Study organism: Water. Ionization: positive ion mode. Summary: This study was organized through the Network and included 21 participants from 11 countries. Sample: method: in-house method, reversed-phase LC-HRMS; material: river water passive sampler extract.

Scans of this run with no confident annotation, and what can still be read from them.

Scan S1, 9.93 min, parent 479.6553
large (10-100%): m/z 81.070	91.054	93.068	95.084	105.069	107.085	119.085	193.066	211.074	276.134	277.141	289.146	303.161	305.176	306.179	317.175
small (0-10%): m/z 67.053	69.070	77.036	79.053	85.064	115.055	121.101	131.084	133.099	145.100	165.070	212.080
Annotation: Fragments with one fitting formula: 121.101 C9H13+, 107.085 C8H11+, 81.070 C6H9+, 69.070 C5H9+. No formula scored well. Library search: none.

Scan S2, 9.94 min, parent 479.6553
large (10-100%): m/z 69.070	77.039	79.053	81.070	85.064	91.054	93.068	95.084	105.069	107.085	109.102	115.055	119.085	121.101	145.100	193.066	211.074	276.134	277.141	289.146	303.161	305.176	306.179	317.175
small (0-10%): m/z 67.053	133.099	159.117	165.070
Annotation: Fragments with one fitting formula: 159.117 C12H15+, 121.101 C9H13+, 107.085 C8H11+, 81.070 C6H9+, 69.070 C5H9+. No formula scored well. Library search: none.

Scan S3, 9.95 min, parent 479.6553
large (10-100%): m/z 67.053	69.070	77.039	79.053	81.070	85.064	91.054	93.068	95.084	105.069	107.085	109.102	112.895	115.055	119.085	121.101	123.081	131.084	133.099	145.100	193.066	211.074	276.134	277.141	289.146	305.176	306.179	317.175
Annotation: Fragments with one fitting formula: 123.081 C8H11O+, 121.101 C9H13+, 107.085 C8H11+, 81.070 C6H9+, 69.070 C5H9+. No formula scored well. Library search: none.

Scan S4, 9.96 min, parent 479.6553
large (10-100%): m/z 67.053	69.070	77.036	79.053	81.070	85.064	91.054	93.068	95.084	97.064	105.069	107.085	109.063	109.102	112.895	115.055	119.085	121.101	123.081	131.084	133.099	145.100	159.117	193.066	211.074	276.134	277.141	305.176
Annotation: Fragments with one fitting formula: 159.117 C12H15+, 123.081 C8H11O+, 121.101 C9H13+, 107.085 C8H11+, 81.070 C6H9+, 69.070 C5H9+. No formula scored well. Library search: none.

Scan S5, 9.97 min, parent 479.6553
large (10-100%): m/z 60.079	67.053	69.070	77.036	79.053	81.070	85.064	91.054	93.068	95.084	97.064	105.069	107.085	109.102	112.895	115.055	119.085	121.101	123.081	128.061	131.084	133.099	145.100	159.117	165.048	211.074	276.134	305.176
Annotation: Fragments with one fitting formula: 159.117 C12H15+, 123.081 C8H11O+, 121.101 C9H13+, 107.085 C8H11+, 81.070 C6H9+, 69.070 C5H9+. No formula scored well. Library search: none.

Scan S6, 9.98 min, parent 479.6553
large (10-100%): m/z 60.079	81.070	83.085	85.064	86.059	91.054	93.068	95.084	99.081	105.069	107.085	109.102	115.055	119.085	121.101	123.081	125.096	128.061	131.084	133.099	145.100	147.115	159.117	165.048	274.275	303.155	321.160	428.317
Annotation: Fragments with one fitting formula: 159.117 C12H15+, 123.081 C8H11O+, 121.101 C9H13+, 107.085 C8H11+, 99.081 C6H11O+, 81.070 C6H9+. No formula scored well. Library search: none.

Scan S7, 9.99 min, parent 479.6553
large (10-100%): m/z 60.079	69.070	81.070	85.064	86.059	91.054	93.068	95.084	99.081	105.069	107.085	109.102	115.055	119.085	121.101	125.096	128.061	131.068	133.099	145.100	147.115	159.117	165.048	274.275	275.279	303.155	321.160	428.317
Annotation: Fragments with one fitting formula: 159.117 C12H15+, 121.101 C9H13+, 107.085 C8H11+, 99.081 C6H11O+, 81.070 C6H9+, 69.070 C5H9+. No formula scored well. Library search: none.

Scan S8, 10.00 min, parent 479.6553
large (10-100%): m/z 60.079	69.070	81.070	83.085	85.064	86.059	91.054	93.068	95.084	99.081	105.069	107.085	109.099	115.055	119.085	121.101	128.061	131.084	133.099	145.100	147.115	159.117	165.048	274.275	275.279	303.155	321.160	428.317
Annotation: Fragments with one fitting formula: 159.117 C12H15+, 121.101 C9H13+, 107.085 C8H11+, 99.081 C6H11O+, 81.070 C6H9+, 69.070 C5H9+. No formula scored well. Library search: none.

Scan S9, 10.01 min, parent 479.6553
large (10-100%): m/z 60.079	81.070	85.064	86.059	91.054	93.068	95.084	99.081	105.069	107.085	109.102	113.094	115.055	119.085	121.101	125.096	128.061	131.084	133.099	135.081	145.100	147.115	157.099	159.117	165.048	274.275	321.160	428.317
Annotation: Fragments with one fitting formula: 159.117 C12H15+, 121.101 C9H13+, 107.085 C8H11+, 99.081 C6H11O+, 81.070 C6H9+. No formula scored well. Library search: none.

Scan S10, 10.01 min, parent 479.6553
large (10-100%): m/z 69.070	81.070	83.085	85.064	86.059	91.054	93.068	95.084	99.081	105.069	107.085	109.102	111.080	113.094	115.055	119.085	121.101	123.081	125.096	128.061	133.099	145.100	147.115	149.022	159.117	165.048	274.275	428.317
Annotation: Fragments with one fitting formula: 159.117 C12H15+, 123.081 C8H11O+, 121.101 C9H13+, 107.085 C8H11+, 99.081 C6H11O+, 81.070 C6H9+, 69.070 C5H9+. No formula scored well. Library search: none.

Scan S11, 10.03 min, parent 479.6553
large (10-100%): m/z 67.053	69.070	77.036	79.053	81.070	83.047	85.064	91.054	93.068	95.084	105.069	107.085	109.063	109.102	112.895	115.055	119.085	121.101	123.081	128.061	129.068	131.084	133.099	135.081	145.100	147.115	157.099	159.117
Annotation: Fragments with one fitting formula: 159.117 C12H15+, 123.081 C8H11O+, 121.101 C9H13+, 107.085 C8H11+, 81.070 C6H9+, 69.070 C5H9+. No formula scored well. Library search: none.

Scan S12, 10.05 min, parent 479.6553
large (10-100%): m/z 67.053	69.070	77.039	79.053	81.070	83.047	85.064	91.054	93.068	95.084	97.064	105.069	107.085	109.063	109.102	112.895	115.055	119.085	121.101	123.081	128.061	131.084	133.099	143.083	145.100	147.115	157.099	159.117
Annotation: Fragments with one fitting formula: 159.117 C12H15+, 123.081 C8H11O+, 121.101 C9H13+, 107.085 C8H11+, 81.070 C6H9+, 69.070 C5H9+. No formula scored well. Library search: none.

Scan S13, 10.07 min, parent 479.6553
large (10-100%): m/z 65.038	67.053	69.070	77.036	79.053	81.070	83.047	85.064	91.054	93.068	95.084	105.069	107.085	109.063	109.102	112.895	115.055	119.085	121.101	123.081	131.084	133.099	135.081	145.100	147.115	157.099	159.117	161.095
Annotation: Fragments with one fitting formula: 159.117 C12H15+, 123.081 C8H11O+, 121.101 C9H13+, 107.085 C8H11+, 81.070 C6H9+, 69.070 C5H9+. No formula scored well. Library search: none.

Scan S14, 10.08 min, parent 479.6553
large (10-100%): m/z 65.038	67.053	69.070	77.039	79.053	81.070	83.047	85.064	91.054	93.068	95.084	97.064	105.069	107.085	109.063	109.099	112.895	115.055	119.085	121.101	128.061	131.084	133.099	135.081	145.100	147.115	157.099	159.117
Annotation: Fragments with one fitting formula: 159.117 C12H15+, 121.101 C9H13+, 107.085 C8H11+, 81.070 C6H9+, 69.070 C5H9+. No formula scored well. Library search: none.

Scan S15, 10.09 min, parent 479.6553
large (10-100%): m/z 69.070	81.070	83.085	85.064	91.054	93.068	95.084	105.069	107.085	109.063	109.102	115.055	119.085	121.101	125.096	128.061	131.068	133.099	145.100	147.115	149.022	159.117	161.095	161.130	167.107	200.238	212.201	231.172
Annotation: Fragments with one fitting formula: 159.117 C12H15+, 121.101 C9H13+, 107.085 C8H11+, 81.070 C6H9+, 69.070 C5H9+. No formula scored well. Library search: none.

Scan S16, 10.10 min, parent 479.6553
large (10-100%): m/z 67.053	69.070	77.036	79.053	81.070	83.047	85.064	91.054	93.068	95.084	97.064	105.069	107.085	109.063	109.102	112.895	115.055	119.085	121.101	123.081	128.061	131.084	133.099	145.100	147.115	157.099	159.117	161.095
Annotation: Fragments with one fitting formula: 159.117 C12H15+, 123.081 C8H11O+, 121.101 C9H13+, 107.085 C8H11+, 81.070 C6H9+, 69.070 C5H9+. No formula scored well. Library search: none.

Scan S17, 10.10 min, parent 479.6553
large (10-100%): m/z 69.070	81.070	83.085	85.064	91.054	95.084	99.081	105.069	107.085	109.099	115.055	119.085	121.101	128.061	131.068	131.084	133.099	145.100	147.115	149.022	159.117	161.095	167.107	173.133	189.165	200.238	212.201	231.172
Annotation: Fragments with one fitting formula: 173.133 C13H17+, 159.117 C12H15+, 121.101 C9H13+, 107.085 C8H11+, 99.081 C6H11O+, 81.070 C6H9+, 69.070 C5H9+. No formula scored well. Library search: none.

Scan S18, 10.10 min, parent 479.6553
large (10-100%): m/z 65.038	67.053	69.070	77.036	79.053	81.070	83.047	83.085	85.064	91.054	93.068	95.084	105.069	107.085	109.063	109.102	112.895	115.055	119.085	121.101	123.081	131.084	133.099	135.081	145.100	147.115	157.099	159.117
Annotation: Fragments with one fitting formula: 159.117 C12H15+, 123.081 C8H11O+, 121.101 C9H13+, 107.085 C8H11+, 81.070 C6H9+, 69.070 C5H9+. No formula scored well. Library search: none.

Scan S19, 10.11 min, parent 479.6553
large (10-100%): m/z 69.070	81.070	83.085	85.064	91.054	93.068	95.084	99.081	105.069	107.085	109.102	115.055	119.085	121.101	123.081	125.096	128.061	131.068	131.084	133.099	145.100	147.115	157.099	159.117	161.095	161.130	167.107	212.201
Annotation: Fragments with one fitting formula: 159.117 C12H15+, 123.081 C8H11O+, 121.101 C9H13+, 107.085 C8H11+, 99.081 C6H11O+, 81.070 C6H9+, 69.070 C5H9+. No formula scored well. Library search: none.
